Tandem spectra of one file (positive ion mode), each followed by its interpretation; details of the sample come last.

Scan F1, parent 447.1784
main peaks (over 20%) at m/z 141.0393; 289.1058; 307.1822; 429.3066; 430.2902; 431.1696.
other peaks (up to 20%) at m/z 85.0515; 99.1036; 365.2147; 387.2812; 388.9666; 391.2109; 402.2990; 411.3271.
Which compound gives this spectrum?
Tentative composition C25H28NaO6+. RT 541 s.

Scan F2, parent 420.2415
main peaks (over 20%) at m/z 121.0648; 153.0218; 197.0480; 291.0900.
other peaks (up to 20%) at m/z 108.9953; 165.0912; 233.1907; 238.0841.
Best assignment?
[M+NH4]+ of C20H34O6S; a weak lead is entsufon, CC(C)(C)CC(C)(C)c1ccc(OCCOCCOCCS(=O)(=O)O)cc1 or something close to it. Class: Benzene and substituted derivatives. RT 168 s.
Structure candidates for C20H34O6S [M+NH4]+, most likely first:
entsufon, CC(C)(C)CC(C)(C)c1ccc(OCCOCCOCCS(=O)(=O)O)cc1 0.49
not listed 0.51
Annotated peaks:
108.9953 = C2H5O3S+
121.0648 = C8H9O+
153.0218 = C4H9O4S+
165.0912 = C10H13O2+
197.0480 = C6H13O5S+
291.0900 = C12H19O6S+

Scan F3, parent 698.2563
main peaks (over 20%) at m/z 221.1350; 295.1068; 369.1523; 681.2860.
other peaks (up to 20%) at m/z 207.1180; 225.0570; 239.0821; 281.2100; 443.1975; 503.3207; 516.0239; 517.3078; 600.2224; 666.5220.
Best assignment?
Likely siloxane background ion. A better scan would help confirm this. RT 157 s.

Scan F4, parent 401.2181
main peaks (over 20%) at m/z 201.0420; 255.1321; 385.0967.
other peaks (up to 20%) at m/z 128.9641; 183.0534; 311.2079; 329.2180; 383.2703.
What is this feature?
Ion formula C20H33O8+; adduct and structure open. A better scan would help confirm this. Much of the strong signal is not assigned to this ion. RT 495 s.

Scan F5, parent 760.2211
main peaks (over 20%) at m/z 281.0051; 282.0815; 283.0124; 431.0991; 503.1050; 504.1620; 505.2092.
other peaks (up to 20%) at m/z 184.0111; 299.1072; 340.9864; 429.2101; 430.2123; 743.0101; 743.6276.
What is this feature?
Likely siloxane background ion. A better scan would help confirm this. RT 710 s.

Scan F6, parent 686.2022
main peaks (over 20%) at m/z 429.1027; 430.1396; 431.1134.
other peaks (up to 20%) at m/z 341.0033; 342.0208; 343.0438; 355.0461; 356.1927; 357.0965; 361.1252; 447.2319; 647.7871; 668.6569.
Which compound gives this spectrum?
Likely siloxane background ion. A better scan would help confirm this. RT 922 s.

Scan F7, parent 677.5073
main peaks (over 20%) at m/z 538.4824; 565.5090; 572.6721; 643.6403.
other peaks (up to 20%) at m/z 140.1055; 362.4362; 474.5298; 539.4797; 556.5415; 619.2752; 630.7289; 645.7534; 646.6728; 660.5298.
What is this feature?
Likely inorganic or metal-containing ion. RT 705 s.

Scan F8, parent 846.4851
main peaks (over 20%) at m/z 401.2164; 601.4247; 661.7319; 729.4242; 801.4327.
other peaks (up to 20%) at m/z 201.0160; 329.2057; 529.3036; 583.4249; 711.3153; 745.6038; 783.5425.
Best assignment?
Tentative composition C42H72NO16+. A better scan would help confirm this. RT 657 s.

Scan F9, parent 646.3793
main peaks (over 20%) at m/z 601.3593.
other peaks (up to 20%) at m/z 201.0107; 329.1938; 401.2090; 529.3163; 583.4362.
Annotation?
Tentative composition C33H52N5O8+. RT 538 s.
Annotated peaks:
401.2090 = C22H29N2O5+
601.3593 = C32H49N4O7+ loss of CH3NO

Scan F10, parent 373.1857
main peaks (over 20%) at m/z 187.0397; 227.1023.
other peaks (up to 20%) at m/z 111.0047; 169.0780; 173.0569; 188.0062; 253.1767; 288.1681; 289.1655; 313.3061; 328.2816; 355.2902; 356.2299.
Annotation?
Ion formula C18H29O8+; adduct and structure open. A better scan would help confirm this. RT 393 s.
Structure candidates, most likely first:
CC1COC(=O)CCCCC(=O)OC(C)COC(=O)CCCCC(=O)O1 as [M+H]+ (in silico) 0.09
CC(COC(=O)CCCCC(=O)O)OCC(C)OC(=O)CCCCC(=O)O as [M+H-H2O]+ 0.05
O=C1CCCCC(=O)OCCCOC(=O)CCCCC(=O)OCCCO1 as [M+H]+ (in silico) 0.03
not listed 0.83
Annotated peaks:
187.0397 = C11H7O3+

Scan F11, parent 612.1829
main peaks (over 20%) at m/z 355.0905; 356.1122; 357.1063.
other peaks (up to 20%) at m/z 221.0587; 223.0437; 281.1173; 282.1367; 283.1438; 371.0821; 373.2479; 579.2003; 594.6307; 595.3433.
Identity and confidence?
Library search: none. No formula scored well. RT 276 s.

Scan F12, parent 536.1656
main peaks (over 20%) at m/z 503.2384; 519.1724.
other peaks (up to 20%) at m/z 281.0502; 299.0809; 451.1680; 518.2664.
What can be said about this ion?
Likely siloxane background ion. A better scan would help confirm this. RT 1223 s.

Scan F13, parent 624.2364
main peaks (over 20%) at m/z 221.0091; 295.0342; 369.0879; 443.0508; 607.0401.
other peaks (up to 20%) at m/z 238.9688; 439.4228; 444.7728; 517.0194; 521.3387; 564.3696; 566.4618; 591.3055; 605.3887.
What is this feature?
Likely siloxane background ion. A better scan would help confirm this. RT 1207 s.

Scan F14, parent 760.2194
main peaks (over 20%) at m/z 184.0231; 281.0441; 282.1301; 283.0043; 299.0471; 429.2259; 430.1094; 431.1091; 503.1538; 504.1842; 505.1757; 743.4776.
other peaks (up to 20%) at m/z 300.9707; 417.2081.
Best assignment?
Likely siloxane background ion. A better scan would help confirm this. RT 855 s.

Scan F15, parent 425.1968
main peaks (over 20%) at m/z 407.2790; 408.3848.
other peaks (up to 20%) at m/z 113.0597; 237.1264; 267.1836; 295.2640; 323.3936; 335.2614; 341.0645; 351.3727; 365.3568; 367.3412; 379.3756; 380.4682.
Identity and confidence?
Tentative composition C20H34NaO6S+. This ion alone may not settle the call. RT 542 s.

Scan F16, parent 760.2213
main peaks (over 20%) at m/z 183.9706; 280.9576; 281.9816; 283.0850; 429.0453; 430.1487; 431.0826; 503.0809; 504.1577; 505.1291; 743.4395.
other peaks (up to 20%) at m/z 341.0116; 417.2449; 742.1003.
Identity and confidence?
Likely siloxane background ion. A better scan would help confirm this. RT 1007 s.

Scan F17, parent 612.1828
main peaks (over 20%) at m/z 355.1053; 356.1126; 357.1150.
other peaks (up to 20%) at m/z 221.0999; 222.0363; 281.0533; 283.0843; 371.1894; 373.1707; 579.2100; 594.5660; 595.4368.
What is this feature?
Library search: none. Formula candidates: C29H30N3O12+ (score 0.09, explains 78%). RT 478 s.

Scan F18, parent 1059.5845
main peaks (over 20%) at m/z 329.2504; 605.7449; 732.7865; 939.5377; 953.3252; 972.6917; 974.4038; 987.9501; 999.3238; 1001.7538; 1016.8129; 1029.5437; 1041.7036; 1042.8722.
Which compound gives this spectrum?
Tentative composition C52H87N2O20+. This ion alone may not settle the call. Much of the strong signal is not assigned to this ion. RT 767 s.

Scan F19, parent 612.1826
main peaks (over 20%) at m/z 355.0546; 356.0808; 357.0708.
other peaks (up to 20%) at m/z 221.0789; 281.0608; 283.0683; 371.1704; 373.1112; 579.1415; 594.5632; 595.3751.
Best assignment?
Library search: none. Formula candidates: C29H30N3O12+ (score 0.12, explains 81%). RT 402 s.

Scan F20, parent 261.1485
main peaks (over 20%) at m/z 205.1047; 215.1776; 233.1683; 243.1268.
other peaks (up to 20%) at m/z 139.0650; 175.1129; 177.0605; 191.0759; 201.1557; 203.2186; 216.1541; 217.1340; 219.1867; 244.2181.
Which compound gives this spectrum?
Ion formula C16H21O3+; adduct and structure open. A better scan would help confirm this. Much of the strong signal is not assigned to this ion. RT 615 s.

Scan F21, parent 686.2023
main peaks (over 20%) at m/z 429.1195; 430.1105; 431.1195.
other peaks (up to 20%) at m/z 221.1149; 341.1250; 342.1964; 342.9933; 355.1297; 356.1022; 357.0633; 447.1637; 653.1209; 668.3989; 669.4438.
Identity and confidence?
Likely siloxane background ion. A better scan would help confirm this. RT 863 s.

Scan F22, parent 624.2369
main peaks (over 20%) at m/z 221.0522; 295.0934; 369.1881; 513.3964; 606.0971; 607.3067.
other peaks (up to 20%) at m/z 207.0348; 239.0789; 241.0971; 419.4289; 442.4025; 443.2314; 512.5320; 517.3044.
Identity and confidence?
Likely siloxane background ion. A better scan would help confirm this. RT 849 s.

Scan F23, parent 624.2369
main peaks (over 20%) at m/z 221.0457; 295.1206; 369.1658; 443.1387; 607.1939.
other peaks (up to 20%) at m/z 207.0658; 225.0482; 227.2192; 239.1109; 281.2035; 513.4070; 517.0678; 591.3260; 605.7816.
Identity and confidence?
Likely siloxane background ion. A better scan would help confirm this. RT 776 s.

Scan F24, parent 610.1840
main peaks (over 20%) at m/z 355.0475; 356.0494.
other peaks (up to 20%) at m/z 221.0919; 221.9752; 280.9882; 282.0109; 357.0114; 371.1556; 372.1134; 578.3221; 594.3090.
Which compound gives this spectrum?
Likely siloxane background ion. A better scan would help confirm this. RT 591 s.

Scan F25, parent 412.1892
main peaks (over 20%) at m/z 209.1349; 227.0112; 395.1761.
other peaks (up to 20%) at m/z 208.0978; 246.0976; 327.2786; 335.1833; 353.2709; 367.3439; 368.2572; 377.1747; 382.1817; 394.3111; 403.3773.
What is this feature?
Tentative composition C21H31ClNO5+. A better scan would help confirm this. Much of the strong signal is not assigned to this ion. RT 422 s.

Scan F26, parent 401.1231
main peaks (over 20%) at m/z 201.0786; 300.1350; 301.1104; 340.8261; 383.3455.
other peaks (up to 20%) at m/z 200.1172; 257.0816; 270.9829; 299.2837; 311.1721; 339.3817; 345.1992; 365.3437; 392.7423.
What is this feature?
Tentative composition C21H21O8+. Much of the strong signal is not assigned to this ion. RT 829 s.

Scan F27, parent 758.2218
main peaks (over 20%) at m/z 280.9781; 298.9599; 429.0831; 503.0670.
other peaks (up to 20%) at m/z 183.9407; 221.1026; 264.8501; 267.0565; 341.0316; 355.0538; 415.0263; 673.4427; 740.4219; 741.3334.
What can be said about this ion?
Likely siloxane background ion. A better scan would help confirm this. RT 1319 s.

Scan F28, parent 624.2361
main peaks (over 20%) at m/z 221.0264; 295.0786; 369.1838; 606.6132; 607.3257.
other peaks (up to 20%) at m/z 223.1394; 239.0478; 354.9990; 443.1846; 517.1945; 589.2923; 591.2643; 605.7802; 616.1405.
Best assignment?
Likely siloxane background ion. A better scan would help confirm this. RT 367 s.

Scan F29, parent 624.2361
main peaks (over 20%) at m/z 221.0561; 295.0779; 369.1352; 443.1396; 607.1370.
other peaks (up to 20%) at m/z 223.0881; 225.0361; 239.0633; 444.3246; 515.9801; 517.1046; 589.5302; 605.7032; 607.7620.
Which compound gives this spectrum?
Likely siloxane background ion. A better scan would help confirm this. RT 1099 s.

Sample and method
Source: Homo sapiens
Acquired on: LTQ Orbitrap Velos
Method: lipidomics, positive mode
Material: Calu-3 2B4 cells
Treatment: MERS-CoV delta16 mutant infection
Time: 0 hours
Data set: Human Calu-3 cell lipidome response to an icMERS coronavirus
